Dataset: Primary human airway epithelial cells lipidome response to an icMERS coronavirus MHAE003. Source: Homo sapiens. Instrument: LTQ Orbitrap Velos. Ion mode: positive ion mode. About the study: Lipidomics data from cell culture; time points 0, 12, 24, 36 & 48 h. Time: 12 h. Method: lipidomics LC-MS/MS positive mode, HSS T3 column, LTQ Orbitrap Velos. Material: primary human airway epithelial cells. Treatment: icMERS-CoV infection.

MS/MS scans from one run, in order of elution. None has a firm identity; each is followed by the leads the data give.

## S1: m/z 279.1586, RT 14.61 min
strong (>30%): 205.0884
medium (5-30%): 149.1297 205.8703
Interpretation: Tentative composition C16H23O4+. Another ion of the same compound would help confirm this. Some main peaks are unassigned, so the spectrum may be mixed.

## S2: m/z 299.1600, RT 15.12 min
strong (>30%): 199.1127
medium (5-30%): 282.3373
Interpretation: Composition C12H28O6P+; not identified further. This scan alone may not settle the call. Some main peaks are unassigned, so the spectrum may be mixed.

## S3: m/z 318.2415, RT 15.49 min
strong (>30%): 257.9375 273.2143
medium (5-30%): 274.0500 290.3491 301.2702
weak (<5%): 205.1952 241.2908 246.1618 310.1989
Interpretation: Tentative composition C20H32NO2+. Some main peaks are unassigned, so the spectrum may be mixed.

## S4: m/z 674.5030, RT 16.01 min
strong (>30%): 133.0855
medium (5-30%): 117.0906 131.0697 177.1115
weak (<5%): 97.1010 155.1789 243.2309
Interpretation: [M+NH4]+ of C33H68O12; a weak lead is CCCCCCCCCCCOCCOCCOCCOCCOCCOCCOCCOCCOCCOCCOCCO or something close to it. Likely class: Organooxygen compounds. (p = 0.51).
Structure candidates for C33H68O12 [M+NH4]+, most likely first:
- CCCCCCCCCCCOCCOCCOCCOCCOCCOCCOCCOCCOCCOCCOCCO 0.51
- none of these 0.49
Peaks:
- 97.1010 C7H13+
- 117.0906 C6H13O2+
- 131.0697 C6H11O3+
- 133.0855 C6H13O3+
- 155.1789 C11H23+
- 177.1115 C8H17O4+
- 243.2309 C15H31O2+

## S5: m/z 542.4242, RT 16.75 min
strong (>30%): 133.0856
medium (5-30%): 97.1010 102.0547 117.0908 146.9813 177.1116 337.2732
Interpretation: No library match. No formula scored well. Low-mass fragments fit 102.0547 C4H8NO2+, 97.1010 C7H13+.

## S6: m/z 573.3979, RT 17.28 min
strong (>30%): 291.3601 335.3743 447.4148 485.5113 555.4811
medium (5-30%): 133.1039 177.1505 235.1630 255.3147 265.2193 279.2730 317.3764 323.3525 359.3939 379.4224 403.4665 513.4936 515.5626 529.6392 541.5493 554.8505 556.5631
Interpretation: Tentative composition C31H57O9+. This scan alone may not settle the call. Some main peaks are unassigned, so the spectrum may be mixed.

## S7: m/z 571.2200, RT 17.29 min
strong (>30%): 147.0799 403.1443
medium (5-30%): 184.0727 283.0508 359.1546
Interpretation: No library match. Ranked ion formulas (unconfirmed): C36H31N2O5+, score 0.18.

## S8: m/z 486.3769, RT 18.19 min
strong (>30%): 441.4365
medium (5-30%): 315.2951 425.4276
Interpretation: Composition C27H52NO6+; not identified further. This scan alone may not settle the call. Some main peaks are unassigned, so the spectrum may be mixed.

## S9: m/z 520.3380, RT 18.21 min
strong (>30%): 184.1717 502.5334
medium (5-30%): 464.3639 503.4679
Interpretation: Composition C26H51NO7P+; not identified further. This scan alone may not settle the call. Some main peaks are unassigned, so the spectrum may be mixed.

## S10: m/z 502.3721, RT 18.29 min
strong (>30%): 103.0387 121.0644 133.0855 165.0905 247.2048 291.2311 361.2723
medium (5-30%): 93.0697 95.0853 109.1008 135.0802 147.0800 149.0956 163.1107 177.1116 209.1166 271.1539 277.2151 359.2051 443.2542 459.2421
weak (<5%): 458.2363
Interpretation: [M+NH4]+ of C27H48O7; a weak lead is CCCCCCCCCc1ccc(OCCOCCOCCOCCOCCOCCO)cc1 or something close to it. (p = 0.51).
Structure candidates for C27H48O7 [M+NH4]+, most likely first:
- CCCCCCCCCc1ccc(OCCOCCOCCOCCOCCOCCO)cc1 0.13
- CCCCCCC(C)(C)c1ccc(OCCOCCOCCOCCOCCOCCO)cc1 0.09
- none of these 0.78
Peaks:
- 93.0697 C7H9+
- 95.0853 C7H11+
- 103.0387 C4H7O3+
- 109.1008 C8H13+
- 121.0644 C8H9O+
- 135.0802 C9H11O+
- 147.0800 C10H11O+
- 149.0956 C10H13O+
- 163.1107 C11H15O+
- 165.0905 C10H13O2+
- 209.1166 C12H17O3+
- 247.2048 C17H27O+
- 271.1539 C14H23O5+
- 359.2051 C18H31O7+

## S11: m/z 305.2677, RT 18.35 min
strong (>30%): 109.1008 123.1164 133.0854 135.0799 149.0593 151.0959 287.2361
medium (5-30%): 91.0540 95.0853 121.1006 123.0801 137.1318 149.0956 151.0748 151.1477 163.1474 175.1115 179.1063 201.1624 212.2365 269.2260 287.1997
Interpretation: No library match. No formula scored well. Low-mass fragments fit 95.0853 C7H11+, 91.0540 C7H7+. Commonly read as 91.0540 (benzyl or tropylium), though other structures fit.

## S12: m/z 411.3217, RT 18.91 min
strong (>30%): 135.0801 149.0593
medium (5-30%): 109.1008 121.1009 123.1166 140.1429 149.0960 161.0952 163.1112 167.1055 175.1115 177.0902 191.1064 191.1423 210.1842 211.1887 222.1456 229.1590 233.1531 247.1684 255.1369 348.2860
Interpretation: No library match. No formula scored well. Low-mass fragments fit 149.0960 C10H13O+, 140.1429 C9H18N+, 123.1166 C9H15+, 121.1009 C9H13+, 109.1008 C8H13+.

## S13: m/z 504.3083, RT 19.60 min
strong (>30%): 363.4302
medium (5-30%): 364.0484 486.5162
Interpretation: Tentative composition C25H47NO7P+. This scan alone may not settle the call. Some main peaks are unassigned, so the spectrum may be mixed.

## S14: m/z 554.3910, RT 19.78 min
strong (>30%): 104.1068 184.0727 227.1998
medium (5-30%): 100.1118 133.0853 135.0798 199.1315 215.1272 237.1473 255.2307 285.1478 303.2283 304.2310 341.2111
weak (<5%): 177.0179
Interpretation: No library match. No formula scored well. Low-mass fragments fit 104.1068 C5H14NO+, 100.1118 C6H14N+. Commonly read as 104.1068 (choline), though other structures fit.

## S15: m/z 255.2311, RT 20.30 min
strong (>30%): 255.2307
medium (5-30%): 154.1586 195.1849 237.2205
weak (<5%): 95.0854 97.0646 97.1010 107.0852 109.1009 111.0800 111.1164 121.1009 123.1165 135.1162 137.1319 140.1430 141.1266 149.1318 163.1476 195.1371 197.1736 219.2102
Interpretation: Ion C16H31O2+, likely [M+H]+ of C16H30O2; structure open. (p = 0.73).
Peaks:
- 95.0854 C7H11+
- 97.0646 C6H9O+
- 97.1010 C7H13+
- 107.0852 C8H11+
- 109.1009 C8H13+
- 111.0800 C7H11O+
- 111.1164 C8H15+
- 121.1009 C9H13+
- 123.1165 C9H15+
- 135.1162 C10H15+
- 137.1319 C10H17+
- 141.1266 C9H17O+
- 219.2102 C16H27+ (loss of 2 H2O)
- 237.2205 C16H29O+ (loss of H2O)
- 255.2307 C16H31O2+ precursor

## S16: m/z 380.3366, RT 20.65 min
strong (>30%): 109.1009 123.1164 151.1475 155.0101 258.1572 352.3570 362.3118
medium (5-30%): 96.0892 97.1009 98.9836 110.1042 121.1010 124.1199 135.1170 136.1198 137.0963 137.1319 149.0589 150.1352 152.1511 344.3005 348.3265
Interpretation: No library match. No formula scored well. Low-mass fragments fit 151.1475 C11H19+, 137.1319 C10H17+, 137.0963 C9H13O+, 135.1170 C10H15+, 123.1164 C9H15+, 121.1010 C9H13+, 109.1009 C8H13+, 97.1009 C7H13+.

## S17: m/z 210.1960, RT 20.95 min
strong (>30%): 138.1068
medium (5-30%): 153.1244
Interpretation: Composition C12H24N3+; not identified further. This scan alone may not settle the call. Some main peaks are unassigned, so the spectrum may be mixed.

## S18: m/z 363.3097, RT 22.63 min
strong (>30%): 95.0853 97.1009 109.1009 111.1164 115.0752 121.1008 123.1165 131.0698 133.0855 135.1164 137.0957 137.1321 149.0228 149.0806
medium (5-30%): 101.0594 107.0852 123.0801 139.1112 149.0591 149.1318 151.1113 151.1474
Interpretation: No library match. Ranked ion formulas (unconfirmed): C20H43O5+, score 0.60. If right, neutral C20H42O5, [M+H]+. Assuming C20H43O5+: fragment formulas: 151.1474 C11H19+, 151.1113 C10H15O+, 149.1318 C11H17+, 149.0806 C6H13O4+, 139.1112 C9H15O+, 137.1321 C10H17+, 137.0957 C9H13O+, 135.1164 C10H15+, 131.0698 C6H11O3+, 123.1165 C9H15+, 123.0801 C8H11O+, 121.1008 C9H13+, 115.0752 C6H11O2+, 111.1164 C8H15+, 109.1009 C8H13+, 107.0852 C8H11+, 101.0594 C5H9O2+, 97.1009 C7H13+, 95.0853 C7H11+.

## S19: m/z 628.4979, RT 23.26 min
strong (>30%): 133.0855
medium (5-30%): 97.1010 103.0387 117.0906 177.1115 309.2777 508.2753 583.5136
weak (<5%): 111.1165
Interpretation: [M+NH4]+ of C32H66O10; a weak lead is CCCCCCCCCCCCCCOCCOCCOCCOCCOCCOCCOCCOCCOCCO or something close to it. (p = 0.50).
Structure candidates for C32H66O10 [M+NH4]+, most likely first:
- CCCCCCCCCCCCCCOCCOCCOCCOCCOCCOCCOCCOCCOCCO 0.50
- none of these 0.50
Peaks:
- 97.1010 C7H13+
- 103.0387 C4H7O3+
- 111.1165 C8H15+
- 117.0906 C6H13O2+
- 133.0855 C6H13O3+
- 177.1115 C8H17O4+
- 309.2777 C20H37O2+

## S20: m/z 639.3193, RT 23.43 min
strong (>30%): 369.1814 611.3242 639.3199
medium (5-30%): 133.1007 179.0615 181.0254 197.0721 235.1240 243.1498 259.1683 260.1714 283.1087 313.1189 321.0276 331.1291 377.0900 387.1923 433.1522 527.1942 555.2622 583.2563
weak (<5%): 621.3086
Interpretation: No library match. No formula scored well. Neutral losses: CO to 611.3242, C4H8 to 583.2563. Low-mass fragments fit 133.1007 C10H13+.

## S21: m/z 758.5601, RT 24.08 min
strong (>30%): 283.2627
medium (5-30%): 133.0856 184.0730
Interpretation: Likely CCCCCCCCCCCCCCCC(=O)OCCOCCOCCOCCOCCOCCOCCOCCOCCOCCOCCO or a close isomer (C38H76O13, [M+NH4]+). (p = 0.74).
Structure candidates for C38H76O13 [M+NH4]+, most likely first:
- CCCCCCCCCCCCCCCC(=O)OCCOCCOCCOCCOCCOCCOCCOCCOCCOCCOCCO 0.74
- none of these 0.26
Peaks:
- 133.0856 C6H13O3+
- 184.0730 C9H12O4+•
- 283.2627 C18H35O2+

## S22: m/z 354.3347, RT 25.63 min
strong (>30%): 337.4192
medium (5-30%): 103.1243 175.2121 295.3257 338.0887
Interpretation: Composition C22H44NO2+; not identified further. This scan alone may not settle the call. Some main peaks are unassigned, so the spectrum may be mixed.
